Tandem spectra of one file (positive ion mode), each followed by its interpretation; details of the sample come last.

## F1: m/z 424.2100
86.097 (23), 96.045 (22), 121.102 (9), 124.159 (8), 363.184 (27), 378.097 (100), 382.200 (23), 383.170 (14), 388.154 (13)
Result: Mass differences fit C2H2O to 382.200. Fragments with one fitting formula: 121.102 C9H13+, 96.045 C5H6NO+, 86.097 C5H12N+. RT = 635 s

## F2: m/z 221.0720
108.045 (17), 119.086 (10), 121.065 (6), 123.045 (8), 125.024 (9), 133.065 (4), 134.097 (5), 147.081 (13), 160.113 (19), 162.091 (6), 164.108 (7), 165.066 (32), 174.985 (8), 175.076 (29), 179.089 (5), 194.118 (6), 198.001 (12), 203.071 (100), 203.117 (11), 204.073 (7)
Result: Fragments with one fitting formula: 121.065 C8H9O+, 119.086 C9H11+. RT = 635 s

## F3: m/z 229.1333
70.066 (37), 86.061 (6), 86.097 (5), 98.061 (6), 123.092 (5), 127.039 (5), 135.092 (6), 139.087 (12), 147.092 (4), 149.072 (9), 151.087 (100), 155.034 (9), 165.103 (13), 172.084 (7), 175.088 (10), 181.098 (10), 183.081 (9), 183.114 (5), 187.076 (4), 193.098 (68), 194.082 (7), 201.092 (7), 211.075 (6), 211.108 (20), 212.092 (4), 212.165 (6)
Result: Mass differences fit C6H6 to 151.087. Fragments with one fitting formula: 165.103 C9H13N2O+, 151.087 C8H11N2O+, 139.087 C7H11N2O+, 135.092 C8H11N2+, 98.061 C5H8NO+, 86.061 C4H8NO+, 70.066 C4H8N+. RT = 635 s

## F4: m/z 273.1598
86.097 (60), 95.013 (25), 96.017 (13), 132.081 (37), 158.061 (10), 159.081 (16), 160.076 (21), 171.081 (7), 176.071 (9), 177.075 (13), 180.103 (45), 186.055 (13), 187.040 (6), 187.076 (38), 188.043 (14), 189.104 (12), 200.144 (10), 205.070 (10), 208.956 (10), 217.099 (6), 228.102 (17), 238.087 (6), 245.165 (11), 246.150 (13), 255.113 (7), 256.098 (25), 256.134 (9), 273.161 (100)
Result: Mass differences fit NH3 to 256.134, HCN to 246.150, CO to 245.165, C2H7N to 228.102. Candidate ion formulas, none certain: C16H21N2O2+ (score 0.86, explains 70%). Top candidate: [M+H]+ of C16H20N2O2. Assuming C16H21N2O2+: assigned ions: 256.134 C16H18NO2+, 246.150 C15H20NO2+, 245.165 C15H21N2O+, 228.102 C14H14NO2+, 200.144 C14H18N+, 189.104 C11H13N2O+, 187.076 C12H11O2+, 186.055 C11H8NO2+, 180.103 C10H14NO2+, 176.071 C10H10NO2+, 171.081 C12H11O+, 160.076 C10H10NO+, 159.081 C11H11O+, 158.061 C10H8NO+, 132.081 C9H10N+, 95.013 C5H3O2+, 86.097 C5H12N+. RT = 635 s

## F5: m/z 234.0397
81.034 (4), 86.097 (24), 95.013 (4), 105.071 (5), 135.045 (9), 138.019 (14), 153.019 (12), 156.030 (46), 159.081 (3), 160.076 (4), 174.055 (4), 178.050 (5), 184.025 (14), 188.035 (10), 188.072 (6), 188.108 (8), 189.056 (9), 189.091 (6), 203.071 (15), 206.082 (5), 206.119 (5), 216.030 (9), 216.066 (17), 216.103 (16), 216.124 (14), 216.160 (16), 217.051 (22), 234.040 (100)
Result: Ion C11H8NO5+, likely [M+H]+ of C11H7NO5; structure open. RT = 635 s

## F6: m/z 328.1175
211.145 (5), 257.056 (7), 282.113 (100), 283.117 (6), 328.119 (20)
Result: Ion formula probably C18H18NO5+. (p = 0.54). RT = 636 s.
Peaks: 328.119 = C18H18NO5+ (precursor) | 282.113 = C17H16NO3+ (loss of CH2O2)

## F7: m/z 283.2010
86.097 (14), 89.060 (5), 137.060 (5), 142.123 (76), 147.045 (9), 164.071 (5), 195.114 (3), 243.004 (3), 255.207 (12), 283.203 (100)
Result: Ion C15H27N2O3+, likely [M+H]+ of C15H26N2O3; structure open. Likely class: Carboxylic acids and derivatives. (p = 0.85). RT = 636 s.
Candidates for C15H26N2O3 [M+H]+, with the chance of each: CCC(C)C1NC(=O)C(C(C)C)N(C2CCOC2)C1=O (0.20) | CC(C)CC1NC(=O)C(C(C)C)N(C2CCOC2)C1=O (0.05) | CC(C)C1C(=O)NC(C(C)(C)C)C(=O)N1C1CCOC1 (0.03) | not listed (0.72)
Peaks: 283.203 = C15H27N2O3+ (precursor) | 255.207 = C14H27N2O2+ (loss of CO) | 195.114 = C10H15N2O2+ (loss of C5H12O) | 147.045 = C9H7O2+ | 142.123 = C8H16NO+ | 137.060 = C8H9O2+ | 86.097 = C5H12N+

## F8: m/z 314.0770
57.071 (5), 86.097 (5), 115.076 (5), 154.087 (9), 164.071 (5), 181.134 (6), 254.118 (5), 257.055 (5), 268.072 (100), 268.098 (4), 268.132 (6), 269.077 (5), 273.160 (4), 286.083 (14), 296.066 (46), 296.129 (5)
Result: Mass differences fit CO to 286.083, CH2O2 to 268.072. Fragments with one fitting formula: 86.097 C5H12N+, 57.071 C4H9+. RT = 636 s

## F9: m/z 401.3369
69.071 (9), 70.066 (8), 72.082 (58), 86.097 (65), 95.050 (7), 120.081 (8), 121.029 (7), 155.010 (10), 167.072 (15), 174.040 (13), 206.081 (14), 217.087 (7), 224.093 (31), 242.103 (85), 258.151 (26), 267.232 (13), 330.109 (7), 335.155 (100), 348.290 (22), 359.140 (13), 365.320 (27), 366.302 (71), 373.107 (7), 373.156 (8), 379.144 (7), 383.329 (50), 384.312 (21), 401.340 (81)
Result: Ion C22H45N2O4+, likely [M+H]+ of C22H44N2O4; structure open. RT = 636 s

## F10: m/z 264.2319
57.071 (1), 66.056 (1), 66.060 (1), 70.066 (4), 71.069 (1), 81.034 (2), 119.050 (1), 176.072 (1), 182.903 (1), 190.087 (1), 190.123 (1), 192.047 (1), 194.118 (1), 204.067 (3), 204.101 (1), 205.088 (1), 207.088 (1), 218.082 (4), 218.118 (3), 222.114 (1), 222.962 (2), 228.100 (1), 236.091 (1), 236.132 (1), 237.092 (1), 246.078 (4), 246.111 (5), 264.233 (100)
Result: Fragments with one fitting formula: 81.034 C5H5O+, 70.066 C4H8N+. RT = 636 s

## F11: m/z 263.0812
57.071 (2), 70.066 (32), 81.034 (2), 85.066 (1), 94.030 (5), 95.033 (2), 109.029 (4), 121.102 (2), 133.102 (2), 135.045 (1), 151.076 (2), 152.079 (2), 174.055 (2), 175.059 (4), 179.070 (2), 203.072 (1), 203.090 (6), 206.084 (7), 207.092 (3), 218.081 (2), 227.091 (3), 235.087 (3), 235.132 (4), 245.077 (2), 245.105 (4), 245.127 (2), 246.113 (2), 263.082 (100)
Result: Mass differences fit CO to 235.087. Candidate ion formulas, none certain: C16H11N2O2+ (score 0.61, explains 52%). Assuming C16H11N2O2+: fragments: 235.087 C15H11N2O+, 207.092 C14H11N2+, 174.055 C10H8NO2+, 135.045 C8H7O2+, 109.029 C6H5O2+, 94.030 C5H4NO+, 81.034 C5H5O+. RT = 636 s

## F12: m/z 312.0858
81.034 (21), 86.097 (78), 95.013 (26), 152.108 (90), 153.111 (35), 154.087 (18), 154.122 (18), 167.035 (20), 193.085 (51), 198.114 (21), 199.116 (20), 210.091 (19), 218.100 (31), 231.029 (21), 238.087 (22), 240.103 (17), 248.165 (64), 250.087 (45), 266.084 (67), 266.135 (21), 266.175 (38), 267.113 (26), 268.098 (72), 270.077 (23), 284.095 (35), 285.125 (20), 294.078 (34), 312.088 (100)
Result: Ion formula probably C17H14NO5+. RT = 636 s

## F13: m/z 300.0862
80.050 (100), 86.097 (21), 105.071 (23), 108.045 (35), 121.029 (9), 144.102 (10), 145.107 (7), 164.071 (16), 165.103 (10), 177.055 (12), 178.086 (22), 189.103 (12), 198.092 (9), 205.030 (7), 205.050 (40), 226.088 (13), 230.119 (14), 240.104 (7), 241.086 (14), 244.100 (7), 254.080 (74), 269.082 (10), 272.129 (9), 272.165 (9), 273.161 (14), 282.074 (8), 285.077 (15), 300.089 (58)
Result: Reads as calcium adduct ion (CaC10H18N3O5+). (p = 0.55). RT = 636 s

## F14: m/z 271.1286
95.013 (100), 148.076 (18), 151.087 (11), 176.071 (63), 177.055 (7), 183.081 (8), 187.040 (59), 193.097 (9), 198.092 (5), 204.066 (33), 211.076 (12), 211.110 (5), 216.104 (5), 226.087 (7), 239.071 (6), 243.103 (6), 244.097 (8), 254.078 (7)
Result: Ion formula probably C12H19N2O5+. (p = 0.51). RT = 637 s.
Peaks: 211.110 = C10H15N2O3+ (loss of C2H4O2) | 204.066 = C11H10NO3+ (loss of CH9NO2) | 193.097 = C10H13N2O2+ (loss of C2H6O3) | 177.055 = C10H9O3+ (loss of C2H10N2O2) | 176.071 = C10H10NO2+ (loss of C2H9NO3) | 151.087 = C8H11N2O+ | 148.076 = C9H10NO+ | 95.013 = C5H3O2+

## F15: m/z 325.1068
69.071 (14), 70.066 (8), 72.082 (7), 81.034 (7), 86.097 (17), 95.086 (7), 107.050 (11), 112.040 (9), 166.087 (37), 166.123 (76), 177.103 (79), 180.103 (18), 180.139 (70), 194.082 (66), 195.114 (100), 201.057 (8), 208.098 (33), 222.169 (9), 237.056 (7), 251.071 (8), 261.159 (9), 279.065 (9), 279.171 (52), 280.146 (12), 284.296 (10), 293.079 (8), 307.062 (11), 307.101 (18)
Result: Fragments with one fitting formula: 166.123 C10H16NO+, 166.087 C9H12NO2+, 112.040 C5H6NO2+, 107.050 C7H7O+, 95.086 C7H11+, 86.097 C5H12N+, 81.034 C5H5O+, 72.082 C4H10N+, 70.066 C4H8N+, 69.071 C5H9+. RT = 637 s

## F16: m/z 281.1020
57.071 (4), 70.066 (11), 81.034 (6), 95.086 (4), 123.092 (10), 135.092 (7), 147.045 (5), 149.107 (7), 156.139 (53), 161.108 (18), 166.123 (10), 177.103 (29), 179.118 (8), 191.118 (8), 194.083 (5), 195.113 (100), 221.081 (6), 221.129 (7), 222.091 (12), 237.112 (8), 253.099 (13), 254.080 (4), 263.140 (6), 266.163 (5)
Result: Fragments with one fitting formula: 161.108 C10H13N2+, 149.107 C9H13N2+, 135.092 C8H11N2+, 123.092 C7H11N2+, 81.034 C5H5O+, 70.066 C4H8N+. RT = 637 s

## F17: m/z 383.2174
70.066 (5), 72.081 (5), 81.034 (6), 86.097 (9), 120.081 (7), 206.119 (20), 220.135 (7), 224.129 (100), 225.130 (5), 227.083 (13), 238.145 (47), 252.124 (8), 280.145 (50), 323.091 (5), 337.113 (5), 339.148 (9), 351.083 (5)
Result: Fragments with one fitting formula: 120.081 C8H10N+, 86.097 C5H12N+, 81.034 C5H5O+. RT = 637 s

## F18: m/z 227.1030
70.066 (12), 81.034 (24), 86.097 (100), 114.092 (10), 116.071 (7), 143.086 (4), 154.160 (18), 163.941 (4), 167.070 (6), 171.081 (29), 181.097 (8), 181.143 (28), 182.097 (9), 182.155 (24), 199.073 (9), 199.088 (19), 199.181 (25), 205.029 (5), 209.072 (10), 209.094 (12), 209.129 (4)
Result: Ion formula probably C10H15N2O4+. This spectrum alone may not be enough to confirm it. (p = 0.54). RT = 637 s.
Candidates for C10H14N2O4 [M+H]+, with the chance of each: Cyclo(Pro-Glu), O=C(O)CCC1NC(=O)C2CCCN2C1=O (0.11) | not listed (0.89)
Peaks: 209.094 = C10H13N2O3+ (loss of H2O) | 116.071 = C5H10NO2+ | 114.092 = C6H12NO+ | 86.097 = C5H12N+ | 81.034 = C5H5O+ | 70.066 = C4H8N+

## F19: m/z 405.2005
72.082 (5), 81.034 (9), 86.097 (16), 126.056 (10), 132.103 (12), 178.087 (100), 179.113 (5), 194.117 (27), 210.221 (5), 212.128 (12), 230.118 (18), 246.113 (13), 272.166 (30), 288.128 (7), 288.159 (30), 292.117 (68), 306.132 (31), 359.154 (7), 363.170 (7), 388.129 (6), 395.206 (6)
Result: Fragments with one fitting formula: 132.103 C6H14NO2+, 126.056 C6H8NO2+, 86.097 C5H12N+, 81.034 C5H5O+, 72.082 C4H10N+. RT = 637 s

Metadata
Source given for the study: cereal vinegar sediment (food)
Instrument: Q Exactive HF-X
Sample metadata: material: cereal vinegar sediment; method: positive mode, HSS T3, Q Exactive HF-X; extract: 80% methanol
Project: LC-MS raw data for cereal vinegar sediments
